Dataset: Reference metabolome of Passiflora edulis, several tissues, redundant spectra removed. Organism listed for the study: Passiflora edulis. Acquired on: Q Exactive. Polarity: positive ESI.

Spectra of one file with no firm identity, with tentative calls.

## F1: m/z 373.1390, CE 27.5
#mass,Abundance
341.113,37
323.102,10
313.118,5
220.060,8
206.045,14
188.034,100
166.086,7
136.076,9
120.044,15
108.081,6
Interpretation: C19H21N2O6+; most likely C19H20N2O6 as [M+H]+. No structure assigned. (p = 0.73).
Peak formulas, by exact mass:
323.102 C18H15N2O4+ (CH6O2 lost)
313.118 C17H17N2O4+ (C2H4O2 lost)
220.060 C11H10NO4+ (C8H11NO2 lost)
206.045 C10H8NO4+ (C9H13NO2 lost)
188.034 C10H6NO3+ (C9H15NO3 lost)
166.086 C9H12NO2+
136.076 C8H10NO+
120.044 C7H6NO+
108.081 C7H10N+

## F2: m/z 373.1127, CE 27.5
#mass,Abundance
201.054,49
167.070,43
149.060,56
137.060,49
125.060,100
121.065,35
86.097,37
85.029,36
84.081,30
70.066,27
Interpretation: Low-mass fragments fit 125.060 C7H9O2+, 121.065 C8H9O+, 86.097 C5H12N+, 85.029 C4H5O2+, 84.081 C5H10N+. Commonly read as 86.097 (leucine or isoleucine immonium), 84.081 (lysine or pipecolate immonium), though other structures fit. No formula scored well. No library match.

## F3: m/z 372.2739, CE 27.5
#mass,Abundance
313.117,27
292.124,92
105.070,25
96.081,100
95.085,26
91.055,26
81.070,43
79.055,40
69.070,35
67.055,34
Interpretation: Ion formula probably C20H38NO5+. (p = 0.86).
Peak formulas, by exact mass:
105.070 C8H9+
95.085 C7H11+
91.055 C7H7+
81.070 C6H9+
79.055 C6H7+
69.070 C5H9+
67.055 C5H7+

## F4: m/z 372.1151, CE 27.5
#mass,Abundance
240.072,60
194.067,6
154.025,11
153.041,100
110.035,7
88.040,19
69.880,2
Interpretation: Low-mass fragments fit 110.035 C4H4N3O+, 88.040 C3H6NO2+. Formula candidates: C13H18N5O8+, score 0.44. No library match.

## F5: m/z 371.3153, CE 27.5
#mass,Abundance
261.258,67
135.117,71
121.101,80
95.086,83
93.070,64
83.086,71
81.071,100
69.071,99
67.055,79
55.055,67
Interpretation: Tentatively Docosanedioate, O=C(O)CCCCCCCCCCCCCCCCCCCCC(=O)O or a related isomer (C22H42O4, [M+H]+). Class: Fatty Acyls. (p = 0.67).
Peak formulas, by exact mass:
261.258 C19H33+ (C3H10O4 lost)
135.117 C10H15+
121.101 C9H13+
95.086 C7H11+
93.070 C7H9+
83.086 C6H11+
81.071 C6H9+
69.071 C5H9+
67.055 C5H7+
55.055 C4H7+
Candidates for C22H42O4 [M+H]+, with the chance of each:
Docosanedioate, O=C(O)CCCCCCCCCCCCCCCCCCCCC(=O)O, p=0.67
other, p=0.33

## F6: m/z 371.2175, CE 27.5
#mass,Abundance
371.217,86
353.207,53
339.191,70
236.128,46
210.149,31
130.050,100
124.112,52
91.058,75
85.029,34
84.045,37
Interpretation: Ion formula probably C18H31N2O6+. (p = 0.67).
Peak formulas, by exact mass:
371.217 precursor
353.207 C18H29N2O5+ (H2O lost)
236.128 C13H18NO3+ (C5H13NO3 lost)
210.149 C12H20NO2+ (C6H11NO4 lost)
130.050 C5H8NO3+
124.112 C8H14N+
85.029 C4H5O2+
84.045 C4H6NO+

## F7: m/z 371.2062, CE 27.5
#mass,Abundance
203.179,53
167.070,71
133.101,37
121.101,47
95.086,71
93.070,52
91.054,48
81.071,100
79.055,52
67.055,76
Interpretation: C19H31O7+; most likely C19H30O7 as [M+H]+. No structure assigned. (p = 0.85).
Peak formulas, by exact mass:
203.179 C15H23+ (C4H8O7 lost)
167.070 C9H11O3+
133.101 C10H13+
121.101 C9H13+
95.086 C7H11+
93.070 C7H9+
91.054 C7H7+
81.071 C6H9+
79.055 C6H7+
67.055 C5H7+

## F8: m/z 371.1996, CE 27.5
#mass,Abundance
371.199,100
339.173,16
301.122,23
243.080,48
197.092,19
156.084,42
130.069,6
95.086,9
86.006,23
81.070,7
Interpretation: Mass differences fit CH4O to 339.173. Low-mass fragments fit 95.086 C7H11+, 81.070 C6H9+. Formula candidates: C18H31N2O4S+, score 0.39. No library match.

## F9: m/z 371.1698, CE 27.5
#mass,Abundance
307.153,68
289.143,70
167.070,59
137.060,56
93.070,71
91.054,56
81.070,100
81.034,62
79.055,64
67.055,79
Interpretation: Ion formula probably C18H27O8+. (p = 0.83).
Peak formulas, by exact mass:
289.143 C17H21O4+ (CH6O4 lost)
167.070 C9H11O3+
137.060 C8H9O2+
93.070 C7H9+
91.054 C7H7+
81.070 C6H9+
81.034 C5H5O+
79.055 C6H7+
67.055 C5H7+

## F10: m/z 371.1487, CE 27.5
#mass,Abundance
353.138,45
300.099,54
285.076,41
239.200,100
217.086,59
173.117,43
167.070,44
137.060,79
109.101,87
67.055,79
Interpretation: Ion formula probably C21H23O6+. (p = 0.59).
Peak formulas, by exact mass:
300.099 C17H16O5+•
285.076 C16H13O5+ (C5H10O lost)
217.086 C13H13O3+ (C8H10O3 lost)
173.117 C9H17O3+ (C12H6O3 lost)
167.070 C9H11O3+
137.060 C8H9O2+
109.101 C8H13+
67.055 C5H7+

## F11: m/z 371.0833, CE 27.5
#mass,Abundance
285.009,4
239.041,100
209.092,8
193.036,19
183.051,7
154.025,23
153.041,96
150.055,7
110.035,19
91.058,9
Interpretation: Mass differences fit C5H8O4 to 239.041. Low-mass fragments fit 150.055 C8H8NO2+, 110.035 C4H4N3O+. Formula candidates: C13H15N4O9+, score 0.42. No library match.

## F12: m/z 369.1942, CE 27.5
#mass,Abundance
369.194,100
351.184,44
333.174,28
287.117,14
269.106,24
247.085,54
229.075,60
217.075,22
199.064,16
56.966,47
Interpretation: Mass differences fit H2O to 351.184, 2 H2O to 333.174. No formula scored well. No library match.

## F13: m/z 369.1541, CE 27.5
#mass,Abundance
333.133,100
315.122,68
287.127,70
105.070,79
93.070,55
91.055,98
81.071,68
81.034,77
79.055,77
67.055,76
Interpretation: Ion formula C18H25O8+; adduct and structure open. (p = 0.90).
Peak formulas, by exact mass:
287.127 C17H19O4+ (CH6O4 lost)
105.070 C8H9+
93.070 C7H9+
91.055 C7H7+
81.071 C6H9+
81.034 C5H5O+
79.055 C6H7+
67.055 C5H7+

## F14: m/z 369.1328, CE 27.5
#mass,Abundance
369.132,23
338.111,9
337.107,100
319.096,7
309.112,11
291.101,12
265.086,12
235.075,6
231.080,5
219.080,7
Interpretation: Ion formula C21H21O6+; adduct and structure open.

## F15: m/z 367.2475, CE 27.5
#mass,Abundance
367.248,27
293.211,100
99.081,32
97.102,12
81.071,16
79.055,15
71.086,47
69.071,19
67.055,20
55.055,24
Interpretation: Ion formula probably C21H35O5+. (p = 0.85).
Peak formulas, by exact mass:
367.248 precursor
293.211 C18H29O3+ (C3H6O2 lost)
99.081 C6H11O+
97.102 C7H13+
81.071 C6H9+
79.055 C6H7+
71.086 C5H11+
69.071 C5H9+
67.055 C5H7+
55.055 C4H7+

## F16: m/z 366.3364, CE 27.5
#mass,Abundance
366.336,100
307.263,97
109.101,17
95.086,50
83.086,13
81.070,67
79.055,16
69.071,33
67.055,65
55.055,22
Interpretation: Tentatively the lipid FA 18:2 ester of choline (C23H44NO2, [M]+). (p = 0.65).
Peak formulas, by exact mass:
366.336 precursor
307.263 C20H35O2+ (C3H9N lost)
109.101 C8H13+
95.086 C7H11+
83.086 C6H11+
81.070 C6H9+
79.055 C6H7+
69.071 C5H9+
67.055 C5H7+
55.055 C4H7+

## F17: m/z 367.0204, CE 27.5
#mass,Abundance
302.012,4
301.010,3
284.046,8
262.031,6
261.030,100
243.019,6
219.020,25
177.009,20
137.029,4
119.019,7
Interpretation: Formula candidates: C9H13N4O8P2+, score 0.22. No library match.

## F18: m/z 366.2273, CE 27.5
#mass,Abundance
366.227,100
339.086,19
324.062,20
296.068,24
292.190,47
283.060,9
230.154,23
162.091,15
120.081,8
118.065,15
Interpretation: C20H32NO5+; most likely C20H31NO5 as [M+H]+. No structure assigned. (p = 0.84).
Peak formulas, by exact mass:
366.227 precursor
292.190 C17H26NO3+ (C3H6O2 lost)
230.154 C15H20NO+ (C5H12O4 lost)
162.091 C10H12NO+
120.081 C8H10N+
118.065 C8H8N+

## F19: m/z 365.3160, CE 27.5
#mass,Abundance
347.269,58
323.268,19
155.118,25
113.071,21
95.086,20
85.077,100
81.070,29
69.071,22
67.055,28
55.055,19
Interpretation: Ion formula probably C22H41N2O2+. (p = 0.83).
Peak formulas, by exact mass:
155.118 C8H15N2O+
113.071 C5H9N2O+
95.086 C7H11+
85.077 C4H9N2+
81.070 C6H9+
69.071 C5H9+
67.055 C5H7+
55.055 C4H7+

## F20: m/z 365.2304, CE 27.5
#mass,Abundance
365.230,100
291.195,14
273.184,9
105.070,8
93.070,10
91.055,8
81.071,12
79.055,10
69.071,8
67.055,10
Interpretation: Low-mass fragments fit 105.070 C8H9+, 93.070 C7H9+, 91.055 C7H7+. Commonly read as 91.055 (benzyl or tropylium), though other structures fit. No formula scored well. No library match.

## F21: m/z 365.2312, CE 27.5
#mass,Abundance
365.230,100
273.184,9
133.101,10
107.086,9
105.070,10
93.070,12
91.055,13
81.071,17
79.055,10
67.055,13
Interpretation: Low-mass fragments fit 133.101 C10H13+, 107.086 C8H11+, 105.070 C8H9+, 93.070 C7H9+, 91.055 C7H7+. Commonly read as 91.055 (benzyl or tropylium), though other structures fit. No formula scored well. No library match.

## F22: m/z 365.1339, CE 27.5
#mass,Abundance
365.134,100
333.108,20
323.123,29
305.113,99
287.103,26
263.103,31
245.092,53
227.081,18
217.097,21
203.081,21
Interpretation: C17H21N2O7+; most likely C17H20N2O7 as [M+H]+. No structure assigned. (p = 0.87).
Peak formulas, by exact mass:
365.134 precursor
323.123 C15H19N2O6+ (C2H2O lost)
305.113 C15H17N2O5+ (C2H4O2 lost)
287.103 C15H15N2O4+ (C2H6O3 lost)
263.103 C13H15N2O4+ (C4H6O3 lost)
245.092 C13H13N2O3+ (C4H8O4 lost)
227.081 C13H11N2O2+ (C4H10O5 lost)
217.097 C12H13N2O2+ (C5H8O5 lost)
203.081 C11H11N2O2+ (C6H10O5 lost)

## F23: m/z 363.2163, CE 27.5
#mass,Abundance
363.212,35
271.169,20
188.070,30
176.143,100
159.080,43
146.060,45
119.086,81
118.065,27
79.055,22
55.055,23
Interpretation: Ion formula C21H31O5+; adduct and structure open. (p = 1.00).
Peak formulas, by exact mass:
271.169 C18H23O2+ (C3H8O3 lost)
159.080 C11H11O+
119.086 C9H11+
79.055 C6H7+
55.055 C4H7+

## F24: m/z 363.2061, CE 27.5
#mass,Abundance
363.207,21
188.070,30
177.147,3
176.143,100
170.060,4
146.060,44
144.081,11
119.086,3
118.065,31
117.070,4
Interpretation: Ion formula probably C23H27N2O2+. (p = 0.83).
Peak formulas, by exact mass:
363.207 precursor
188.070 C11H10NO2+ (C12H17N lost)
176.143 C12H18N+ (C11H9NO2 lost)
146.060 C9H8NO+
144.081 C10H10N+
118.065 C8H8N+

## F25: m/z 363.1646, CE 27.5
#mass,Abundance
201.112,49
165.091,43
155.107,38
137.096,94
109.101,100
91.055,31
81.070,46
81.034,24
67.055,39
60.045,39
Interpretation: Mass differences fit C6H10O5 to 201.112. Low-mass fragments fit 155.107 C9H15O2+, 137.096 C9H13O+, 109.101 C8H13+, 91.055 C7H7+, 81.070 C6H9+. Commonly read as 91.055 (benzyl or tropylium), though other structures fit. No formula scored well. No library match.

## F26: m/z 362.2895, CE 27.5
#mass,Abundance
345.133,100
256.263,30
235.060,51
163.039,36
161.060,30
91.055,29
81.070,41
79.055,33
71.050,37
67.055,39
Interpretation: Low-mass fragments fit 91.055 C7H7+, 81.070 C6H9+, 79.055 C6H7+. Commonly read as 91.055 (benzyl or tropylium), though other structures fit. No formula scored well. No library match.

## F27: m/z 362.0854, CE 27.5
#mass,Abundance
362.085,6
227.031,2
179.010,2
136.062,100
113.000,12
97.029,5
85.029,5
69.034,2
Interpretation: C11H17N5O7P+; most likely C11H16N5O7P as [M+H]+. No structure assigned. (p = 0.97).
Peak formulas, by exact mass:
362.085 precursor
136.062 C5H6N5+
113.000 CH6O4P+
97.029 C5H5O2+
85.029 C4H5O2+
Candidates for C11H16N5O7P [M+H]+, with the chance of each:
COP(=O)(O)OCC1OC(n2cnc3c(N)ncnc32)C(O)C1O, p=0.16
other, p=0.84

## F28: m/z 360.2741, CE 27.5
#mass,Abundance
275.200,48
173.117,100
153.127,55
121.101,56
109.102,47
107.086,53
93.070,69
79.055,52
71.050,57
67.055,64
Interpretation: C19H38NO5+; most likely C19H34O5 as [M+NH4]+. No structure assigned. (p = 0.82).
Peak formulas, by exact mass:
275.200 C18H27O2+ (CH11NO3 lost)
173.117 C9H17O3+ (C10H21NO2 lost)
153.127 C10H17O+
121.101 C9H13+
109.102 C8H13+
107.086 C8H11+
93.070 C7H9+
79.055 C6H7+
71.050 C4H7O+
67.055 C5H7+

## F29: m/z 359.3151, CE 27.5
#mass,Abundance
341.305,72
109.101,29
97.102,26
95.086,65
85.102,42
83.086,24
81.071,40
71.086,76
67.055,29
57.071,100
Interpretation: Likely the lipid MG 18:0 (C21H42O4, [M+H]+). (p = 0.74).
Peak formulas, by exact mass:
341.305 C21H41O3+ (H2O lost)
109.101 C8H13+
97.102 C7H13+
95.086 C7H11+
85.102 C6H13+
83.086 C6H11+
81.071 C6H9+
71.086 C5H11+
67.055 C5H7+
57.071 C4H9+

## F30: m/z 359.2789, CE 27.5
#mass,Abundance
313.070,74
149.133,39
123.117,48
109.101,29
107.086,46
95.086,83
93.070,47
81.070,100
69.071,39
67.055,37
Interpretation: C20H39O5+; most likely C20H38O5 as [M+H]+. No structure assigned. (p = 0.71).
Peak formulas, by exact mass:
149.133 C11H17+
123.117 C9H15+
109.101 C8H13+
107.086 C8H11+
95.086 C7H11+
93.070 C7H9+
81.070 C6H9+
69.071 C5H9+
67.055 C5H7+

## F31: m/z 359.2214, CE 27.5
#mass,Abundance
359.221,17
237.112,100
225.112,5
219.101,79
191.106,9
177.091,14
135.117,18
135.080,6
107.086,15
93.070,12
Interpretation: C22H31O4+; most likely C22H30O4 as [M+H]+. No structure assigned. (p = 0.76).
Peak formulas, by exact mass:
359.221 precursor
237.112 C13H17O4+ (C9H14 lost)
225.112 C12H17O4+ (C10H14 lost)
219.101 C13H15O3+ (C9H16O lost)
191.106 C12H15O2+ (C10H16O2 lost)
177.091 C11H13O2+ (C11H18O2 lost)
135.117 C10H15+
135.080 C9H11O+
107.086 C8H11+
93.070 C7H9+

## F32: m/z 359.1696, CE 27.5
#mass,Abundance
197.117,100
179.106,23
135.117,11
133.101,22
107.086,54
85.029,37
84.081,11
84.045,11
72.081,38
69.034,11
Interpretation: Mass differences fit C6H10O5 to 197.117, C6H12O6 to 179.106. Low-mass fragments fit 133.101 C10H13+, 107.086 C8H11+, 85.029 C4H5O2+, 84.081 C5H10N+, 84.045 C4H6NO+. No formula scored well. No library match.

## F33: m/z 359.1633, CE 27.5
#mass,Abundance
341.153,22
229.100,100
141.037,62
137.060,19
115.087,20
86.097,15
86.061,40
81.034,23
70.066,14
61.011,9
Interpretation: C16H27N2O5S+; most likely C16H26N2O5S as [M+H]+. No structure assigned. (p = 0.81).
Peak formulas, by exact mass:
341.153 C16H25N2O4S+ (H2O lost)
229.100 C10H17N2O2S+ (C6H10O3 lost)
141.037 C7H9OS+
137.060 C8H9O2+
115.087 C5H11N2O+
86.097 C5H12N+
86.061 C4H8NO+
81.034 C5H5O+
70.066 C4H8N+
61.011 C2H5S+
Candidates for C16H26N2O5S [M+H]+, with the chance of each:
CC#CCC(=O)SCCNC(=O)CCNC(=O)C(O)C(C)(C)CO, p=0.14
other, p=0.86

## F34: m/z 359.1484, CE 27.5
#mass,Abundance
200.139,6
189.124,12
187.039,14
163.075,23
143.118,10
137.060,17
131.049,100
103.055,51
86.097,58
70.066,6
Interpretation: Low-mass fragments fit 143.118 C7H15N2O+, 131.049 C9H7O+, 103.055 C8H7+, 86.097 C5H12N+. Commonly read as 86.097 (leucine or isoleucine immonium), though other structures fit. No formula scored well. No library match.
